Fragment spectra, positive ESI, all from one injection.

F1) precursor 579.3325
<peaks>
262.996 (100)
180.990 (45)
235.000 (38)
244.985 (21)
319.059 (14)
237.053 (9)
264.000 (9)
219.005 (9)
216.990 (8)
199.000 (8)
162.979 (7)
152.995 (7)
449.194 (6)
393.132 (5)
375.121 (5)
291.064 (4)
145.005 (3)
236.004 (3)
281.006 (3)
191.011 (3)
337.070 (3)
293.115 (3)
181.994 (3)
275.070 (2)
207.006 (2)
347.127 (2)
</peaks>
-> Likely formula C28H51O10P ([M+H]+, ion C28H52O10P+). This scan alone may not settle the call. Elutes at 8.2 min.
Annotated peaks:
  449.194 = C20H34O9P+
  393.132 = C16H26O9P+
  244.985 = C8H6O7P+
  219.005 = C7H8O6P+
  216.990 = C7H6O6P+
  199.000 = C4H8O7P+
  180.990 = C4H6O6P+
  162.979 = C4H4O5P+
  152.995 = C3H6O5P+
Chance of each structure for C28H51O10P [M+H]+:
  CCCCOC(=O)CC(C(=O)OCCCC)P(=O)(OCCCC)C(CC(=O)OCCCC)C(=O)OCCCC (in silico): 0.13
  none of these: 0.87

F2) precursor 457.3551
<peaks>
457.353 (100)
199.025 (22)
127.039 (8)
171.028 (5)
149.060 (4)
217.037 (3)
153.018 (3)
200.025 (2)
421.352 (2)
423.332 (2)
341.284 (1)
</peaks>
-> Ion formula probably C24H50NaO6+. This ion alone may not settle the call. Elutes at 8.2 min.

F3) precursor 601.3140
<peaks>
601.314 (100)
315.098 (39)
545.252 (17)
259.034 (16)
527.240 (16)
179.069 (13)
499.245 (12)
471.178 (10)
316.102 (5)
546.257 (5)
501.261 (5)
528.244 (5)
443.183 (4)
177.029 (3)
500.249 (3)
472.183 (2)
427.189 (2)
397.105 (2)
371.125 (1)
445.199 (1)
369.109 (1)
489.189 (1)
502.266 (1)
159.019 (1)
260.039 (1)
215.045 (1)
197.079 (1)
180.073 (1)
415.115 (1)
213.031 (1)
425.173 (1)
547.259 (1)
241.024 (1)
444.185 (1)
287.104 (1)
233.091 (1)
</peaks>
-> Likely formula C28H51O10P ([M+Na]+, ion C28H51NaO10P+). This scan alone may not settle the call. Elutes at 8.2 min.
Annotated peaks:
  601.314 = C28H51NaO10P+ (precursor)
  545.252 = C24H43NaO10P+ loss of C4H8
  527.240 = C24H41NaO9P+ loss of C4H10O
  471.178 = C20H33NaO9P+
  443.183 = C19H33NaO8P+
  427.189 = C19H33NaO7P+
  177.029 = C4H11NaO4P+

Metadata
Source: Homo sapiens
MS platform: maXis
Preparation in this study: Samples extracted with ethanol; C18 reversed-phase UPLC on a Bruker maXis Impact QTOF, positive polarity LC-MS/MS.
Material: skin swab
Method: C18 RP-UPLC maXis Impact positive mode
Clinical group: healthy late preterm infant
Tags: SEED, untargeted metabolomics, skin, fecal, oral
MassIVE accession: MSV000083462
